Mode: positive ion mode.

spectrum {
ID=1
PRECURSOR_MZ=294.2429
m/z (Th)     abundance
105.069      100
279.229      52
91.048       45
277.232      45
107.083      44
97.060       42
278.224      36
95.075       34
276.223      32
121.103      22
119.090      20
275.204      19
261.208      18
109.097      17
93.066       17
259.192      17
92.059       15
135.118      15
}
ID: Best ion formula, uncertain: C18H32NO2+. Some main peaks are unassigned, so the spectrum may be mixed. Eluted at 17.4 min.

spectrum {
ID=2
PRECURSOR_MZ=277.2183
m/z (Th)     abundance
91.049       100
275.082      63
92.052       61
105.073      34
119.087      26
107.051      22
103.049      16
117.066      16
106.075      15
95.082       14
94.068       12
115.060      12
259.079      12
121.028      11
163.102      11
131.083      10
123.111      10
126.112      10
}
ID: Ion formula C18H29O2+; adduct and structure open. Possibly formed in the source. Some main peaks are unassigned, so the spectrum may be mixed. Eluted at 17.4 min.

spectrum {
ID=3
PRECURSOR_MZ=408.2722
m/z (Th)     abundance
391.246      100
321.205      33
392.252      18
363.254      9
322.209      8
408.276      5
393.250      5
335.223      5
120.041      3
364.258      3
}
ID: Ranked ion formulas (unconfirmed): C23H38NO5+, score 0.63; C21H39NNaO5+, score 0.09. The first would be C23H34O5 as [M+NH4]+. Assuming C23H38NO5+: assigned ions: 391.246 C23H35O5+, 363.254 C22H35O4+, 321.205 C19H29O4+. Mass differences fit NH3 to 391.246. Eluted at 17.4 min.

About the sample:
Sample origin: Bacteria (unidentified marine isolate)
Instrument: micrOTOF-Q II
Preparation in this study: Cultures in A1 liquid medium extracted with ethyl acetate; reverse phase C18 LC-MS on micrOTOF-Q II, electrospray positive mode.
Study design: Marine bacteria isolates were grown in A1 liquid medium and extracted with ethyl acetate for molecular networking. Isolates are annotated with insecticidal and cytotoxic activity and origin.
Medium: A1 liquid medium
Method: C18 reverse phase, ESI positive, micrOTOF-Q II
Material: bacterial culture extract
Extract: ethyl acetate
Insecticidal activity class: C
Project: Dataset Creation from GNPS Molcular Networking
Keywords: Marine, Bacteria
Repository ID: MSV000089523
